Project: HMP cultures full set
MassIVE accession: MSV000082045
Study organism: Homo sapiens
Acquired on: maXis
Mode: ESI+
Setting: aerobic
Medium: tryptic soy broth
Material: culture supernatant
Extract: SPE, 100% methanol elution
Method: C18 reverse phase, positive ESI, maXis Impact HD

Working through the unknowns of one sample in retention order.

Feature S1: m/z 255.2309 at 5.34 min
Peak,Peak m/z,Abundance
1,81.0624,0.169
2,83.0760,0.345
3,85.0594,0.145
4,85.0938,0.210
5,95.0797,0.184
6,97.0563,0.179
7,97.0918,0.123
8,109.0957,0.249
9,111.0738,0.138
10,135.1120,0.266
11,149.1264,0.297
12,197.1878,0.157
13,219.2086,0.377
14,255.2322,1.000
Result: Ion formula probably C16H31O2+. Much of the strong signal is not assigned to this ion.

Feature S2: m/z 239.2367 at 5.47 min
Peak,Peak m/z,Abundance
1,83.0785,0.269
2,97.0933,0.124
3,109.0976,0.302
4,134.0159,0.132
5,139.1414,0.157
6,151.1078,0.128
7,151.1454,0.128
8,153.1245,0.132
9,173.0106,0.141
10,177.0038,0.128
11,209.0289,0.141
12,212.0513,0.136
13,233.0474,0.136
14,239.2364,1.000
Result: Ion formula probably C16H31O+. Much of the strong signal is not assigned to this ion.

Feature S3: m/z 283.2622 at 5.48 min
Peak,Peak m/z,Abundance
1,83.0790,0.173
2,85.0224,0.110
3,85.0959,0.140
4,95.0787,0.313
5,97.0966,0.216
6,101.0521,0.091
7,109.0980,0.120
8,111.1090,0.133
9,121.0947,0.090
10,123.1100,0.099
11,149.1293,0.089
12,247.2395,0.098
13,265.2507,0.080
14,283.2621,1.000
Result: Ion formula C18H35O2+; adduct and structure open. Much of the strong signal is not assigned to this ion.

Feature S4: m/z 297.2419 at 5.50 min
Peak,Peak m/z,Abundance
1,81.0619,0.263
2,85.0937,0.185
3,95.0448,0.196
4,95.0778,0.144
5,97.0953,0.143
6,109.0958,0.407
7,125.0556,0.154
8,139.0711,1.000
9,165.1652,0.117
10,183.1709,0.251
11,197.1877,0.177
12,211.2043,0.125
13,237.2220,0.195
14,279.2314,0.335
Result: Ion formula probably C18H33O3+. This scan alone may not settle the call. Much of the strong signal is not assigned to this ion.

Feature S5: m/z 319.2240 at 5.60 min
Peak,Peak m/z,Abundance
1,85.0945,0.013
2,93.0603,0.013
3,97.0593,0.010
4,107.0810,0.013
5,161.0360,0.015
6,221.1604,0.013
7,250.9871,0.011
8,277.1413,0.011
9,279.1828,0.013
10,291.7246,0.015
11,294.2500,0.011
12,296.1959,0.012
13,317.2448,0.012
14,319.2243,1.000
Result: Ion formula probably C18H32NaO3+. Another ion of the same compound would help confirm this.

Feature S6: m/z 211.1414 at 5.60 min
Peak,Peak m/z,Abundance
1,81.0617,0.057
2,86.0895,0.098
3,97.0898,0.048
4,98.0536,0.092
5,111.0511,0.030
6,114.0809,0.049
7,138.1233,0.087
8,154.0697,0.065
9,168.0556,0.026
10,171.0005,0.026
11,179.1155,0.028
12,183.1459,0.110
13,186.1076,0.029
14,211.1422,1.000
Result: Neutral losses: CO to 183.1459, CH4O to 179.1155. No confident formula. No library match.

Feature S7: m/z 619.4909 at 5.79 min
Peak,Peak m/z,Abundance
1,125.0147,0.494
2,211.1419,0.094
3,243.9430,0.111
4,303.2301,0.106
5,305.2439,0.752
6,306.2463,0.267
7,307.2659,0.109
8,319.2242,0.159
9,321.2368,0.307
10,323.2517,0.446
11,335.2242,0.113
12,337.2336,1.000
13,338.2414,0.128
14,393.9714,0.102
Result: Ion formula probably C36H68NaO6+. Confidence 0.57.
Peak formulas, by exact mass: 337.2336 = C18H34NaO4+ | 321.2368 = C18H34NaO3+ | 305.2439 = C18H34NaO2+

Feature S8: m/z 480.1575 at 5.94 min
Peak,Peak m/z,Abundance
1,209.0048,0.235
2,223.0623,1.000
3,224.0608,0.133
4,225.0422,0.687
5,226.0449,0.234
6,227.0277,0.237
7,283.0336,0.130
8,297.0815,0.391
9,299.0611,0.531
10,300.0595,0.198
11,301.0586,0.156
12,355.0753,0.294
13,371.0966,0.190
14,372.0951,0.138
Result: Ion formula probably C23H25F3N3O3S+. Another ion of the same compound would help confirm this. Confidence 0.69.
Peak formulas, by exact mass: 355.0753 = C21H14F3S+

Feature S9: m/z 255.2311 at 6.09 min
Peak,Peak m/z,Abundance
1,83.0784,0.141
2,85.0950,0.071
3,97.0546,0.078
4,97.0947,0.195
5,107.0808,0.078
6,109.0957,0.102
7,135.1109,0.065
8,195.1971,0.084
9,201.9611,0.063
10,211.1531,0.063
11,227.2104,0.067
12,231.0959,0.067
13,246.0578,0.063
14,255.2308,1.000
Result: Ion formula C16H31O2+; adduct and structure open. This scan alone may not settle the call.

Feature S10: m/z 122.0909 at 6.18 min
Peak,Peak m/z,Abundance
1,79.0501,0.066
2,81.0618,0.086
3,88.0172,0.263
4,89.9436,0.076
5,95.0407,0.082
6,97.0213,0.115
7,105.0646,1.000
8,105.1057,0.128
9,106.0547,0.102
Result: Neutral losses: NH3 to 105.0646. Fragments with one fitting formula: 105.0646 C3H9N2O2+. No confident formula. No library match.

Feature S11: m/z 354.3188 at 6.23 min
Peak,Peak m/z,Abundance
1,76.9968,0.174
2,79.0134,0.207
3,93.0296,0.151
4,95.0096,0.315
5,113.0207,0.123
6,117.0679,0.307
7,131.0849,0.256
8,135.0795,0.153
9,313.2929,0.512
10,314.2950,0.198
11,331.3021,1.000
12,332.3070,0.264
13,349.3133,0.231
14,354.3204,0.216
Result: Fragments with one fitting formula: 131.0849 C10H11+. No confident formula. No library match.

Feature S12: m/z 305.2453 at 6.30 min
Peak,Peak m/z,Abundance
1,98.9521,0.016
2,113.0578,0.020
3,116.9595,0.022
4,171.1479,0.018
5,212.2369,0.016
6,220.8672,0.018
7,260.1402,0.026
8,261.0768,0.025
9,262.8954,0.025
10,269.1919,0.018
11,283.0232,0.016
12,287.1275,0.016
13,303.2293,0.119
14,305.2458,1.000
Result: Ion formula probably C18H34NaO2+. Another ion of the same compound would help confirm this.

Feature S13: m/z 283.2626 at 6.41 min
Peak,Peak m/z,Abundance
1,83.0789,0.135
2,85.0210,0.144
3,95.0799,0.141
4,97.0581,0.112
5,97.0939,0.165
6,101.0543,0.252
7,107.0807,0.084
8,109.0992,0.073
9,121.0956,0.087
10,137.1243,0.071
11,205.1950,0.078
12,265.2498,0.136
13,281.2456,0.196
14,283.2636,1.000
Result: Ion formula C18H35O2+; adduct and structure open.

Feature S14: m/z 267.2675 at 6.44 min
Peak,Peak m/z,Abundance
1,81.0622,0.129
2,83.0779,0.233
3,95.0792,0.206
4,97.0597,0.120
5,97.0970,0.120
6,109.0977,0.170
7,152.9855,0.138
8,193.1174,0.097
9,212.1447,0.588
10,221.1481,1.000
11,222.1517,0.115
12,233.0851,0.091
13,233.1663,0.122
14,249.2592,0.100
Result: Ion formula probably C18H35O+. Much of the strong signal is not assigned to this ion.

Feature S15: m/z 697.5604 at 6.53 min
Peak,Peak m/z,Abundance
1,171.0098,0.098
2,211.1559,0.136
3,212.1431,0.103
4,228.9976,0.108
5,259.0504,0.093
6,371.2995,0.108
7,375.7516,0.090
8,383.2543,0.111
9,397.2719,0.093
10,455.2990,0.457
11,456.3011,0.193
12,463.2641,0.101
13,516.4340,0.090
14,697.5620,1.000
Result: No confident formula. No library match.

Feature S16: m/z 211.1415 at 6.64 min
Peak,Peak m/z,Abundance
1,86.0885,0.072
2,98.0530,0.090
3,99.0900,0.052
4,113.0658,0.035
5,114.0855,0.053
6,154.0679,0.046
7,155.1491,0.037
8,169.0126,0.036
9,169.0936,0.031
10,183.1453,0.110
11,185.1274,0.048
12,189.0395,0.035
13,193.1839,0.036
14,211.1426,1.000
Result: Ion formula probably C9H20N2NaO2+. This scan alone may not settle the call.

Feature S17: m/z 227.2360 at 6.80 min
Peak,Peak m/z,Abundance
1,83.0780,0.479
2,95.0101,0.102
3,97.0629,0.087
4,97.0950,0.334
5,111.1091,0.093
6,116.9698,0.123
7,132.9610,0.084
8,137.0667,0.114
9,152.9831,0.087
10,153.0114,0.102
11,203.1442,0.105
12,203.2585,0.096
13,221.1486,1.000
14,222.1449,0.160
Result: Ion formula C15H31O+; adduct and structure open. This scan alone may not settle the call. Much of the strong signal is not assigned to this ion.

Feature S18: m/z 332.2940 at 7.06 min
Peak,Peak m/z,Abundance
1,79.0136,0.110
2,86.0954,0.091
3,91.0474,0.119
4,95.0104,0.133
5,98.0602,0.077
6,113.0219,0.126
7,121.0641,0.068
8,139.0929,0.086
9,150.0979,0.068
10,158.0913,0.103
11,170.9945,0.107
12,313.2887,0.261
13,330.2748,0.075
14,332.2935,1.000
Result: Ion formula probably C20H39NNaO+. Another ion of the same compound would help confirm this.

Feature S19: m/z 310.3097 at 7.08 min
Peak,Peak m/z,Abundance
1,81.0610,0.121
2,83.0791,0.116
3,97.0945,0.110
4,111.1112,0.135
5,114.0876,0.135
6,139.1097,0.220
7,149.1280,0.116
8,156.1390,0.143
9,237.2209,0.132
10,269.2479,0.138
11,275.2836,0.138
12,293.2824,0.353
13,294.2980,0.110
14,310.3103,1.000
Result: Ion formula probably C20H40NO+.

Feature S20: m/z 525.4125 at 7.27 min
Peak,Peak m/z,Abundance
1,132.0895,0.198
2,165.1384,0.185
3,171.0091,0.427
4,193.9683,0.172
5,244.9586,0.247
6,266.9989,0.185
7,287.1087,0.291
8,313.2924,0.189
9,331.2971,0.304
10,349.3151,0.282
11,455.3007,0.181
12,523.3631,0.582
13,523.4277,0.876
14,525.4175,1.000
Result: Fragments with one fitting formula: 165.1384 C10H17N2+. No confident formula. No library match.

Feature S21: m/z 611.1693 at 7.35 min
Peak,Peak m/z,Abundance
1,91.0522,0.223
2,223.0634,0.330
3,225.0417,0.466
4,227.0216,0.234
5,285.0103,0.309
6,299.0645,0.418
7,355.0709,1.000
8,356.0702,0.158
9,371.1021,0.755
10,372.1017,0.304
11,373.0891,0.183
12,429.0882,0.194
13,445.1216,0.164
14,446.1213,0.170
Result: Likely siloxane background ion. Confidence 0.95.

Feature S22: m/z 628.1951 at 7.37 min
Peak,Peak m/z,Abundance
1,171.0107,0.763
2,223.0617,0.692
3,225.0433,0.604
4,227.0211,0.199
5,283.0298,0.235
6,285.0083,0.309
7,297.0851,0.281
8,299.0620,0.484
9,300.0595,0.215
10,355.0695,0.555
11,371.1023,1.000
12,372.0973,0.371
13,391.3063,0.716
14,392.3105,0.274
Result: Likely siloxane background ion. This scan alone may not settle the call. Confidence 0.93.

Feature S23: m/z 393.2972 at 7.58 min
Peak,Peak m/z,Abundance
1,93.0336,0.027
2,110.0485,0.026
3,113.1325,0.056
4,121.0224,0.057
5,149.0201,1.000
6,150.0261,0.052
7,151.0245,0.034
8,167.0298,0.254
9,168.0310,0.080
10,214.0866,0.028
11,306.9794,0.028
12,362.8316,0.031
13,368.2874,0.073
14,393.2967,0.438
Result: Tentatively Di(2-ethylhexyl) adipate, CCCCC(CC)COC(=O)CCCCC(=O)OCC(CC)CCCC or a related isomer (C22H42O4, [M+Na]+). This scan alone may not settle the call. Confidence 0.54.
Structure candidates for C22H42O4 [M+Na]+, most likely first: 27% Di(2-ethylhexyl) adipate, CCCCC(CC)COC(=O)CCCCC(=O)OCC(CC)CCCC | 73% not listed
Peak formulas, by exact mass: 393.2967 = precursor | 167.0298 = C6H8NaO4+ | 113.1325 = C8H17+

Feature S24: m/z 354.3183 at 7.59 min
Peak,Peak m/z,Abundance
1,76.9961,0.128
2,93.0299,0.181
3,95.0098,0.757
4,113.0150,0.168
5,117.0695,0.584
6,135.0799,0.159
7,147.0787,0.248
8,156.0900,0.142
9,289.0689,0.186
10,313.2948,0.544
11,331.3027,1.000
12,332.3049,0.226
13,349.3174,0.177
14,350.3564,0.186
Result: Fragments with one fitting formula: 117.0695 C9H9+. No confident formula. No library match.

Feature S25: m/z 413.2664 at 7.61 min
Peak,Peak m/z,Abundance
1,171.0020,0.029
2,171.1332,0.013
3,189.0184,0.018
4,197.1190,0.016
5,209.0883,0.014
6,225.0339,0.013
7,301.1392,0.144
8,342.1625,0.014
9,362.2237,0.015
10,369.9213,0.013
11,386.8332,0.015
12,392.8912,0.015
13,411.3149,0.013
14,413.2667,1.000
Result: Tentatively Diisooctyl phthalate, CC(C)CCCCCOC(=O)c1ccccc1C(=O)OCCCCCC(C)C or a related isomer (C24H38O4, [M+Na]+). Class: Benzene and substituted derivatives. Confidence 0.52.
Structure candidates for C24H38O4 [M+Na]+, most likely first: 24% Dioctyl Phthalate, CCCCCCCCOC(=O)c1ccccc1C(=O)OCCCCCCCC | 8% Diisooctyl phthalate, CC(C)CCCCCOC(=O)c1ccccc1C(=O)OCCCCCC(C)C | 8% CCCCCCC(C)OC(=O)c1ccccc1C(=O)OC(C)CCCCCC | 60% not listed
Peak formulas, by exact mass: 301.1392 = C16H22NaO4+

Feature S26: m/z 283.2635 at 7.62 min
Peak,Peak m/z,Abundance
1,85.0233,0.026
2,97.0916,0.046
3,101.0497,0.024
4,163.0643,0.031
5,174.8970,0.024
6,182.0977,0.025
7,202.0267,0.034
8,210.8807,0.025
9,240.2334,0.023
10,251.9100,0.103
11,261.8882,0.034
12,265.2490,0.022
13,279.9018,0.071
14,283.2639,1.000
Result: Ion formula probably C18H35O2+.

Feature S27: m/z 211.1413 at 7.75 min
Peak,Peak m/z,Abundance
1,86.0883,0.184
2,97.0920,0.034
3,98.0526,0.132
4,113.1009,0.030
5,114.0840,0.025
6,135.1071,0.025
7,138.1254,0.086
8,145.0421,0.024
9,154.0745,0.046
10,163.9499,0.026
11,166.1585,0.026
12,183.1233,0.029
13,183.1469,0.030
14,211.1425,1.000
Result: Ion formula probably C9H20N2NaO2+. This scan alone may not settle the call.

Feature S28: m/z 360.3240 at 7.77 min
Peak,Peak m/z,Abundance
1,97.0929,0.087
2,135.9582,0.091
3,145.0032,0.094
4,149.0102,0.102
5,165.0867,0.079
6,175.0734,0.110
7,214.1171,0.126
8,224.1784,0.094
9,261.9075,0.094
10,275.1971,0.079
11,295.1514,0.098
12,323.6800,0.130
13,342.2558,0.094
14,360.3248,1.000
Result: Ion formula C22H43NNaO+; adduct and structure open. Another ion of the same compound would help confirm this.

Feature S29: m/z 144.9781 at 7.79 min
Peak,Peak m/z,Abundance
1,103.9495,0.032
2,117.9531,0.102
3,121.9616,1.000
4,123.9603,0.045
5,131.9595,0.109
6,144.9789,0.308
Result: Likely inorganic or metal-containing ion. Confidence 0.80.
